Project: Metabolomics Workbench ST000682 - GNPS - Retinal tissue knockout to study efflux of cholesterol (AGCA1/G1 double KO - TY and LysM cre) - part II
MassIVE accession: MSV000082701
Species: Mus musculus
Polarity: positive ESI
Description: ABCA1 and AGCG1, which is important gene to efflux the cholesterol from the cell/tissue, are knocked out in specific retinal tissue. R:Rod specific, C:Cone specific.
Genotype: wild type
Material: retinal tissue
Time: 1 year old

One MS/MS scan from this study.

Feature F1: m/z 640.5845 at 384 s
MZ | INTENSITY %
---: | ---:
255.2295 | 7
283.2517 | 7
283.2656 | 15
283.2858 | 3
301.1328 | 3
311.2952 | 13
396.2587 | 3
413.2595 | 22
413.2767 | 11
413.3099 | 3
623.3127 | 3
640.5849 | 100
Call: Tentative composition C39H78NO5+.
